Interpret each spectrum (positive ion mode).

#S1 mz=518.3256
104.107 (I=48) = C5H14NO+
105.108 (I=7)
135.005 (I=6)
146.984 (I=22) = C4H4O4P+
239.240 (I=5)
304.910 (I=5)
313.274 (I=26) = C19H37O3+
315.294 (I=5)
318.870 (I=5)
352.198 (I=5)
386.842 (I=5)
388.346 (I=6) = C22H46NO4+
407.826 (I=5)
415.217 (I=5)
419.169 (I=6)
420.821 (I=5)
423.188 (I=6)
423.303 (I=5) = C23H45NaO3P+
454.939 (I=5)
459.251 (I=100) = C21H41NaO7P+
460.252 (I=25)
480.298 (I=6)
Identity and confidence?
A weak lead: LPC 16:0, C24H50NO7P, [M+Na]+. tR 6.3 min.

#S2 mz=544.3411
104.109 (I=53)
146.982 (I=21) = C2H5NaO4P+
240.069 (I=7)
242.010 (I=6)
272.996 (I=7)
274.185 (I=8)
340.311 (I=9)
361.268 (I=7)
381.016 (I=7)
404.497 (I=7)
419.190 (I=7)
432.847 (I=8)
438.805 (I=7)
443.349 (I=7)
451.483 (I=8)
454.824 (I=7)
459.254 (I=7)
485.266 (I=100) = C23H43NaO7P+
485.415 (I=7)
486.273 (I=38)
487.277 (I=9)
544.335 (I=11) = C26H52NNaO7P+ precursor
Which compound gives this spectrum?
Ion C26H52NNaO7P+, likely [M+Na]+ of C26H52NO7P; structure open. Likely class: Glycerophospholipids. tR 6.4 min.

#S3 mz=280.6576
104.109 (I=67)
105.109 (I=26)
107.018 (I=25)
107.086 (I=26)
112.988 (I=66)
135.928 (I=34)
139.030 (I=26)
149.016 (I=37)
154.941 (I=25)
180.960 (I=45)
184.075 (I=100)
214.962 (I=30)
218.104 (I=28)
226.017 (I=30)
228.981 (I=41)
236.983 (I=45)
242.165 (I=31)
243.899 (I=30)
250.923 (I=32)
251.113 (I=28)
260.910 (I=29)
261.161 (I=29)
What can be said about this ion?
Reads as inorganic or metal-containing ion. A better scan would help confirm this. tR 6.4 min.

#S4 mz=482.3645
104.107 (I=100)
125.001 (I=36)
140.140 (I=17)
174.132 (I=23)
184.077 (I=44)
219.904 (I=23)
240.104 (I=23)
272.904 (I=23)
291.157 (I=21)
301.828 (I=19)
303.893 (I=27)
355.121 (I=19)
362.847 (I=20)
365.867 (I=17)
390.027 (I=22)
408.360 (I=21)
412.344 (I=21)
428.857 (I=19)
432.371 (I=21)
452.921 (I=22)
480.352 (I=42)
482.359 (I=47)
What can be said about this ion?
Best ion formula, uncertain: C24H53NO6P+. This ion alone may not settle the call. Some main peaks are unassigned, so the spectrum may be mixed. tR 6.4 min.

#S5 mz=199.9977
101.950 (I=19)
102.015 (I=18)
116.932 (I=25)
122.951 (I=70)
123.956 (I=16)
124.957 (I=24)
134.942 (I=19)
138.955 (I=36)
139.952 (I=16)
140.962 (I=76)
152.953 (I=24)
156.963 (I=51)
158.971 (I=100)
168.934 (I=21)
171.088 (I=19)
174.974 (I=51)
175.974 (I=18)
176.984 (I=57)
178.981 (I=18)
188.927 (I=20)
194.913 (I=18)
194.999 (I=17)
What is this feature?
Reads as inorganic or metal-containing ion. A better scan would help confirm this. tR 6.5 min.

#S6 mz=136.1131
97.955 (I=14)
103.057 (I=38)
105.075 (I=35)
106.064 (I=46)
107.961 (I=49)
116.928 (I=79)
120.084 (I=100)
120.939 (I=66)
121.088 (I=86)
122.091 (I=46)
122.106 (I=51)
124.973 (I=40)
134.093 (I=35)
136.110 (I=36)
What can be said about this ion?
Best ion formula, uncertain: C9H14N+. Some main peaks are unassigned, so the spectrum may be mixed. tR 6.5 min.

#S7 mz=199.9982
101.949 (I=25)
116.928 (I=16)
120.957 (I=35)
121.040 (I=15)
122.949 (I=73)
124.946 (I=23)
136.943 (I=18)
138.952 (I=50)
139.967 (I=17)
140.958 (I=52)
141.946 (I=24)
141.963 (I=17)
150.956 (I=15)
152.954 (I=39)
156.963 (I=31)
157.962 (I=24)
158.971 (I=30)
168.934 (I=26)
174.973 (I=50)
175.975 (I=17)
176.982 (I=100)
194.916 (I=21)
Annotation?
Reads as inorganic or metal-containing ion. tR 6.6 min.

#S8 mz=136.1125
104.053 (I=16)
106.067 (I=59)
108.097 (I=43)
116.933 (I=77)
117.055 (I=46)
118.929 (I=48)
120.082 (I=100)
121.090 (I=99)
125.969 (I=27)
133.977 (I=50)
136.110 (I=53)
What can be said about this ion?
No annotation. tR 6.6 min.

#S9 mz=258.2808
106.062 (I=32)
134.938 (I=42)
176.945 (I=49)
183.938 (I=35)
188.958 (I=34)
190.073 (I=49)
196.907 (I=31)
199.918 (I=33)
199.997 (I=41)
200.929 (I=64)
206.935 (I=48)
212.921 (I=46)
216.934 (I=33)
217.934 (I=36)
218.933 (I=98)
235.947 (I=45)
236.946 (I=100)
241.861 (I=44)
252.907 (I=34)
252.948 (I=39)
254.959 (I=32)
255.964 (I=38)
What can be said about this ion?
Best ion formula, uncertain: C16H36NO+. Some main peaks are unassigned, so the spectrum may be mixed. tR 6.8 min.

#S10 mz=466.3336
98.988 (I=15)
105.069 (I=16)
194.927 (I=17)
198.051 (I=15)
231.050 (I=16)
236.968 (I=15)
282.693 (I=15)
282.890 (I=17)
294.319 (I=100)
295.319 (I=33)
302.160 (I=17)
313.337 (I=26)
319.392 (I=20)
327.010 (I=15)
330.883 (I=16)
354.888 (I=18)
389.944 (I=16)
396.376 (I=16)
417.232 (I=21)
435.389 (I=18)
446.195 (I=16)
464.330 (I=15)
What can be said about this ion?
Best ion formula, uncertain: C23H49NO6P+. Some main peaks are unassigned, so the spectrum may be mixed. tR 6.9 min.

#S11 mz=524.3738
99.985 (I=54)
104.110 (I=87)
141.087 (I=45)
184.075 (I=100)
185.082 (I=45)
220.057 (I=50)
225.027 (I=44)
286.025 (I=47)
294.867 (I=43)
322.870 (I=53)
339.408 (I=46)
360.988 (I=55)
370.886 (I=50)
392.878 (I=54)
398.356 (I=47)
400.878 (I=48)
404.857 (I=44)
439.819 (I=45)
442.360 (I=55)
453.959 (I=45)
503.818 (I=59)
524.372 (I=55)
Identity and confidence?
Best ion formula, uncertain: C26H55NO7P+. Some main peaks are unassigned, so the spectrum may be mixed. tR 6.9 min.

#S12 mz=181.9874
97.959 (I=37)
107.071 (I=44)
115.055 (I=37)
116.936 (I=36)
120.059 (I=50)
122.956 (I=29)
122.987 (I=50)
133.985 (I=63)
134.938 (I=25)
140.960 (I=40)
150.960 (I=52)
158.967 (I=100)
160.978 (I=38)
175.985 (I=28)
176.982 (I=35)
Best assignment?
Reads as inorganic or metal-containing ion. tR 7.2 min.

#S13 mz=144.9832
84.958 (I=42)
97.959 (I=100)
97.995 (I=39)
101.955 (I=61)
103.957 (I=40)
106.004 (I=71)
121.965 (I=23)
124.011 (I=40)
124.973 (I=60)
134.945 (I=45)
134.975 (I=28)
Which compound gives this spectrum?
Reads as inorganic or metal-containing ion. tR 7.3 min.

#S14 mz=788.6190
146.979 (I=7)
165.002 (I=7)
183.086 (I=9)
184.074 (I=100) = C5H15NO4P+
184.111 (I=9) = C6H19NO3P+
185.076 (I=14)
186.073 (I=10)
268.275 (I=7)
339.294 (I=9)
508.268 (I=7)
528.349 (I=12)
550.829 (I=7)
569.244 (I=6)
569.742 (I=6)
591.363 (I=7)
605.568 (I=13)
607.776 (I=6)
608.787 (I=6)
634.760 (I=6)
649.521 (I=7) = C36H74O7P+
732.499 (I=7)
788.619 (I=17) = C44H87NO8P+ precursor
Identity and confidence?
Likely the lipid PC 36:1 (C44H86NO8P, [M+H]+). tR 7.3 min.

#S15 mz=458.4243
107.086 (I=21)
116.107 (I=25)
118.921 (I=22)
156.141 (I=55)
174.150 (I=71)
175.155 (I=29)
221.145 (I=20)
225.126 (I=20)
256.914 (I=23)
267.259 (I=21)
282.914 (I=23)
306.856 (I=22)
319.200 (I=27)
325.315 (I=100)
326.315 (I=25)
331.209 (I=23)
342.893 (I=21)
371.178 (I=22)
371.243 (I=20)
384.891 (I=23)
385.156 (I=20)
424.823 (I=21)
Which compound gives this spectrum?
Best ion formula, uncertain: C27H56NO4+. A better scan would help confirm this. Some main peaks are unassigned, so the spectrum may be mixed. tR 7.3 min.

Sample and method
Species: Homo sapiens
MS platform: maXis
Preparation in this study: Mucus samples analysed by UPLC-MS/MS on a maXis QTOF instrument.
Material: sinus mucus
Title: CF sinusitis samples
Tags: cystic fibrosis, sinusitis, sputum
